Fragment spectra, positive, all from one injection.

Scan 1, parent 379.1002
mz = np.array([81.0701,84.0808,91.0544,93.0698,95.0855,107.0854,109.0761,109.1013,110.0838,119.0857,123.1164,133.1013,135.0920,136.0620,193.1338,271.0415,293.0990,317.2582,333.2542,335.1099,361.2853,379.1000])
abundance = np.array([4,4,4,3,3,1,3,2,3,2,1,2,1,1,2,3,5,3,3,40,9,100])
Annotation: Ion C16H20NaO9+, likely [M+Na]+ of C16H20O9; structure open. This scan alone may not settle the call. Estimated probability 0.80. Observed at 9.3 min.
Annotated peaks: 81.0701 = C6H9+; 91.0544 = C7H7+; 93.0698 = C7H9+; 95.0855 = C7H11+; 109.1013 = C8H13+; 271.0415 = C9H12NaO8+ loss of C7H8O; 293.0990 = C13H18NaO6+ loss of C3H2O3; 335.1099 = C15H20NaO7+ loss of CO2; 379.1000 = precursor
Chance of each structure for C16H20O9 [M+Na]+: 35% O=C(O)CC(=O)OCC1OC(OCc2ccccc2)C(O)C(O)C1O; 65% something else

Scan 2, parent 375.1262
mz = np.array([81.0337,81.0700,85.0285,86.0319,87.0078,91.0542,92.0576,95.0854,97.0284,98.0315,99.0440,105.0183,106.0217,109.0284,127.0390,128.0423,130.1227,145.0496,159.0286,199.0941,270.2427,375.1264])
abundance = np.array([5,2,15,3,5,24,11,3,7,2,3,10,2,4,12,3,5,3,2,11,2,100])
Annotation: Best ion formula, uncertain: C14H24NaO10+. This ion alone may not settle the call. Estimated probability 0.62. Observed at 9.3 min.
Annotated peaks: 81.0337 = C5H5O+; 81.0700 = C6H9+; 85.0285 = C4H5O2+; 87.0078 = C3H3O3+; 91.0542 = C7H7+; 95.0854 = C7H11+; 97.0284 = C5H5O2+; 99.0440 = C5H7O2+; 105.0183 = C3H5O4+; 109.0284 = C6H5O2+; 127.0390 = C6H7O3+; 145.0496 = C6H9O4+; 159.0286 = C6H7O5+; 199.0941 = C8H16NaO4+ loss of C6H8O6; 375.1264 = precursor

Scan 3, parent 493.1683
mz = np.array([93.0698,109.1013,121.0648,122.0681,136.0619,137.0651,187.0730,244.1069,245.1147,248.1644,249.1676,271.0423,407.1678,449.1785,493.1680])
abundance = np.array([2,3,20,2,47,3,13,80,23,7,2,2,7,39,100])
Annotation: Ion C22H30NaO11+, likely [M+Na]+ of C22H30O11; structure open. Estimated probability 0.70. Observed at 9.2 min.
Annotated peaks: 109.1013 = C8H13+; 121.0648 = C8H9O+; 187.0730 = C10H12NaO2+; 244.1069 = C13H17NaO3+•; 245.1147 = C13H18NaO3+; 407.1678 = C19H28NaO8+ loss of C3H2O3; 449.1785 = C21H30NaO9+ loss of CO2; 493.1680 = precursor

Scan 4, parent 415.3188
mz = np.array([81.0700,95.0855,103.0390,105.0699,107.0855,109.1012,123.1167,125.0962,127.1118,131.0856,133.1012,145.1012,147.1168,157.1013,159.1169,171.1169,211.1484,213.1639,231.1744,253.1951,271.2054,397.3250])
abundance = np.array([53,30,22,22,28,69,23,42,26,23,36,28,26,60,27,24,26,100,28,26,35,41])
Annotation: By mass alone: 171.1169 C13H15+, 159.1169 C12H15+, 157.1013 C12H13+, 147.1168 C11H15+, 145.1012 C11H13+, 133.1012 C10H13+, 131.0856 C10H11+, 127.1118 C8H15O+, 125.0962 C8H13O+, 123.1167 C9H15+, 109.1012 C8H13+, 107.0855 C8H11+, 105.0699 C8H9+, 103.0390 C4H7O3+, 95.0855 C7H11+, 81.0700 C6H9+. Observed at 9.2 min.

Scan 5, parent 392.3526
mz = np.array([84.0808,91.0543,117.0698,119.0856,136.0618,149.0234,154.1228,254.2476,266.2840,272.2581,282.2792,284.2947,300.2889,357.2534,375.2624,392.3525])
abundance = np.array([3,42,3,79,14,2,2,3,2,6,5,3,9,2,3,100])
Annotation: Best ion formula, uncertain: C25H46NO2+. Estimated probability 0.57. Observed at 9.1 min.
Annotated peaks: 91.0543 = C7H7+; 117.0698 = C9H9+; 119.0856 = C9H11+; 272.2581 = C16H34NO2+ loss of C9H12; 282.2792 = C18H36NO+ loss of C7H10O; 300.2889 = C18H38NO2+ loss of C7H8; 392.3525 = precursor

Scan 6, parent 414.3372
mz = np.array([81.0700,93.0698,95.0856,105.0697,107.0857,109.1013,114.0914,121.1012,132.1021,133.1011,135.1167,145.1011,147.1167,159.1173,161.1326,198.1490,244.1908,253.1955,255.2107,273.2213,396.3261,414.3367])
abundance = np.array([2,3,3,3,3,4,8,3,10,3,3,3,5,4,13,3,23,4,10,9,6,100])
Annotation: Ion formula C27H44NO2+; adduct and structure open. Likely class: Steroids and steroid derivatives. Estimated probability 1.00. Observed at 9.0 min.
Annotated peaks: 81.0700 = C6H9+; 93.0698 = C7H9+; 95.0856 = C7H11+; 105.0697 = C8H9+; 107.0857 = C8H11+; 109.1013 = C8H13+; 114.0914 = C6H12NO+; 121.1012 = C9H13+; 132.1021 = C6H14NO2+; 133.1011 = C10H13+; 135.1167 = C10H15+; 145.1011 = C11H13+; 147.1167 = C11H15+; 159.1173 = C12H15+; 161.1326 = C12H17+; 198.1490 = C11H20NO2+; 253.1955 = C19H25+ loss of C8H19NO2; 255.2107 = C19H27+ loss of C8H17NO2; 273.2213 = C19H29O+ loss of C8H15NO; 396.3261 = C27H42NO+ loss of H2O; 414.3367 = precursor
Chance of each structure for C27H43NO2 [M+H]+: 10% CC1CNC2=C(C1)OC1CC3C4CCC5CC(O)CCC5(C)C4CCC3(C)C1C2C; 7% CC1C=CC2(NC1)OC1CC3C4CCC5CC(O)CCC5(C)C4CCC3(C)C1C2C (in silico); 4% CC1CN=C(C(C)C2CCC3C4CCC5CC(O)CCC5(C)C4CCC23C)C(=O)C1; 79% something else

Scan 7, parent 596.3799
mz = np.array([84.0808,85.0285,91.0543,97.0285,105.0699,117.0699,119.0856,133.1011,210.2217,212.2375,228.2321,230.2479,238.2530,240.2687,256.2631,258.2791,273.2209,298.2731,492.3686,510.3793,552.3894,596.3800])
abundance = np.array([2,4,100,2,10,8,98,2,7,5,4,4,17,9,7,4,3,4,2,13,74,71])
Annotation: Candidate ion formulas, none certain: C32H54NO9+ 0.70. Assuming C32H54NO9+: peaks explained: 552.3894 C31H54NO7+, 510.3793 C29H52NO6+, 256.2631 C16H34NO+, 240.2687 C16H34N+, 238.2530 C16H32N+, 230.2479 C14H32NO+, 228.2321 C14H30NO+, 212.2375 C14H30N+, 210.2217 C14H28N+, 119.0856 C9H11+, 117.0699 C9H9+, 105.0699 C8H9+, 91.0543 C7H7+, 85.0285 C4H5O2+. Losses from the precursor: CO2 to 552.3894, C3H2O3 to 510.3793. Observed at 9.0 min.

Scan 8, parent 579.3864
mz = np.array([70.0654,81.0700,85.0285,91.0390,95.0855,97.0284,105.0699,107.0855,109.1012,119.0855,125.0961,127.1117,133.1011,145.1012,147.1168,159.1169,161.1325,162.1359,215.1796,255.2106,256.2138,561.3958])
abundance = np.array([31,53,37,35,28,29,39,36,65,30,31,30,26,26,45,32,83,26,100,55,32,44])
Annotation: By mass alone: 161.1325 C12H17+, 159.1169 C12H15+, 147.1168 C11H15+, 145.1012 C11H13+, 133.1011 C10H13+, 127.1117 C8H15O+, 125.0961 C8H13O+, 119.0855 C9H11+, 109.1012 C8H13+, 107.0855 C8H11+, 105.0699 C8H9+, 97.0284 C5H5O2+, 95.0855 C7H11+, 91.0390 C3H7O3+, 85.0285 C4H5O2+, 81.0700 C6H9+, 70.0654 C4H8N+. Possible markers: 70.0654 (proline immonium). Observed at 9.3 min.

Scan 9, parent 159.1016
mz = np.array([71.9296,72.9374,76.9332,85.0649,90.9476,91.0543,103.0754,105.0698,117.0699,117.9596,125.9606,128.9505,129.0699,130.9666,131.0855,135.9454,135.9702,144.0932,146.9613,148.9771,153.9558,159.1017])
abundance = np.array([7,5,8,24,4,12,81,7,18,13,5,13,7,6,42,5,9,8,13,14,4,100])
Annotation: Ion C8H15O3+, likely [M+H]+ of C8H14O3; structure open. Observed at 9.3 min.

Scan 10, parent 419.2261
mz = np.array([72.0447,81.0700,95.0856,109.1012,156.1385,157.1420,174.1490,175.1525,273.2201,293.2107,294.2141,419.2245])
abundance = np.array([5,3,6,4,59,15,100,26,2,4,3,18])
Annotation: By mass alone: 174.1490 C9H20NO2+, 156.1385 C9H18NO+, 95.0856 C7H11+. Observed at 9.0 min.

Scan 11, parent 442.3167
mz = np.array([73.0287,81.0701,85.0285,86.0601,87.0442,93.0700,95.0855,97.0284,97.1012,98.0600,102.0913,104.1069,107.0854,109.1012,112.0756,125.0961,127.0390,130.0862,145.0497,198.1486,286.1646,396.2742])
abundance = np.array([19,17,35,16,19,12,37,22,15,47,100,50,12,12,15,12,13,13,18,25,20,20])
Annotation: Ion C24H44NO6+, likely [M+H]+ of C24H43NO6; structure open. This scan alone may not settle the call. Estimated probability 0.70. Observed at 9.2 min.
Annotated peaks: 73.0287 = C3H5O2+; 81.0701 = C6H9+; 85.0285 = C4H5O2+; 86.0601 = C4H8NO+; 87.0442 = C4H7O2+; 93.0700 = C7H9+; 95.0855 = C7H11+; 97.0284 = C5H5O2+; 97.1012 = C7H13+; 98.0600 = C5H8NO+; 102.0913 = C5H12NO+; 104.1069 = C5H14NO+; 107.0854 = C8H11+; 109.1012 = C8H13+; 112.0756 = C6H10NO+; 125.0961 = C8H13O+; 127.0390 = C6H7O3+; 130.0862 = C6H12NO2+; 145.0497 = C6H9O4+; 198.1486 = C11H20NO2+; 286.1646 = C14H24NO5+ loss of C10H20O; 396.2742 = C22H38NO5+ loss of C2H6O

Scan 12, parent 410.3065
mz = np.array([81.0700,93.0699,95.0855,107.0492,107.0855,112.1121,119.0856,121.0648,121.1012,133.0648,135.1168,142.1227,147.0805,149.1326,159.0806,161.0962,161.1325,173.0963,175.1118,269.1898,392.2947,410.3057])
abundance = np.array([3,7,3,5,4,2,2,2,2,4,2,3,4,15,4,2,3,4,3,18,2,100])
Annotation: Candidate ion formulas, none certain: C27H40NO2+ 0.82. Assuming C27H40NO2+: assigned ions: 392.2947 C27H38NO+, 269.1898 C19H25O+, 175.1118 C12H15O+, 173.0963 C12H13O+, 161.1325 C12H17+, 161.0962 C11H13O+, 159.0806 C11H11O+, 149.1326 C11H17+, 147.0805 C10H11O+, 142.1227 C8H16NO+, 135.1168 C10H15+, 133.0648 C9H9O+, 121.1012 C9H13+, 121.0648 C8H9O+, 119.0856 C9H11+, 112.1121 C7H14N+, 107.0855 C8H11+, 107.0492 C7H7O+, 95.0855 C7H11+, 93.0699 C7H9+, 81.0700 C6H9+. Observed at 9.1 min.

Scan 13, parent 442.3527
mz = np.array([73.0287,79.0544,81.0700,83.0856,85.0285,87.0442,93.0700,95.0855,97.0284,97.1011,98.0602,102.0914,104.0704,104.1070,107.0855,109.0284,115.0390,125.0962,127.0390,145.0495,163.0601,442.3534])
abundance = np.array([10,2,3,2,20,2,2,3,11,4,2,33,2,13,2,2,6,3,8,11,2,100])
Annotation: Best ion formula, uncertain: C25H48NO5+. This scan alone may not settle the call. Estimated probability 0.90. Observed at 9.2 min.
Annotated peaks: 73.0287 = C3H5O2+; 79.0544 = C6H7+; 81.0700 = C6H9+; 83.0856 = C6H11+; 85.0285 = C4H5O2+; 87.0442 = C4H7O2+; 93.0700 = C7H9+; 95.0855 = C7H11+; 97.0284 = C5H5O2+; 97.1011 = C7H13+; 98.0602 = C5H8NO+; 102.0914 = C5H12NO+; 104.0704 = C4H10NO2+; 104.1070 = C5H14NO+; 107.0855 = C8H11+; 109.0284 = C6H5O2+; 115.0390 = C5H7O3+; 125.0962 = C8H13O+; 127.0390 = C6H7O3+; 145.0495 = C6H9O4+; 163.0601 = C6H11O5+; 442.3534 = precursor

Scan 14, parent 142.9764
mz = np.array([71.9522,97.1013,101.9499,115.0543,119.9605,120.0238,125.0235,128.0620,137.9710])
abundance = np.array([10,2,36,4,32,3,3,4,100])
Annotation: Likely inorganic or metal-containing ion. Estimated probability 0.80. Observed at 9.1 min.

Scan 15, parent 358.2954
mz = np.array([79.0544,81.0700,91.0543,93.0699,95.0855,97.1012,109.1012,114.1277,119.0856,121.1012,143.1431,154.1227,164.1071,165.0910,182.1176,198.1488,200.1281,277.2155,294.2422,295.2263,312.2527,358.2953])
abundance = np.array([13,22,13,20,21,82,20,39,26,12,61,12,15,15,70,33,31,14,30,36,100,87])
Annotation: Ion formula C20H40NO4+; adduct and structure open. This scan alone may not settle the call. Estimated probability 0.95. Observed at 9.3 min.
Annotated peaks: 79.0544 = C6H7+; 81.0700 = C6H9+; 91.0543 = C7H7+; 93.0699 = C7H9+; 95.0855 = C7H11+; 97.1012 = C7H13+; 109.1012 = C8H13+; 114.1277 = C7H16N+; 119.0856 = C9H11+; 121.1012 = C9H13+; 143.1431 = C9H19O+; 154.1227 = C9H16NO+; 164.1071 = C10H14NO+ loss of C10H26O3; 165.0910 = C10H13O2+ loss of C10H27NO2; 182.1176 = C10H16NO2+ loss of C10H24O2; 198.1488 = C11H20NO2+ loss of C9H20O2; 200.1281 = C10H18NO3+ loss of C10H22O; 277.2155 = C18H29O2+ loss of C2H11NO2; 294.2422 = C18H32NO2+ loss of C2H8O2; 295.2263 = C18H31O3+ loss of C2H9NO; 312.2527 = C18H34NO3+ loss of C2H6O; 358.2953 = precursor

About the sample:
Sample origin: Solanum lycopersicum
MS platform: Q Exactive
Preparation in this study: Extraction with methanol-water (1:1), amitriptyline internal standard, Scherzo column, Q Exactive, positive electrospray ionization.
Sample: material: Seedling; extract: methanol-water (1:1); time: 1 days post planting; method: Scherzo column, positive ESI, Q Exactive
Data set: Tomato Endophyte Positive Mode
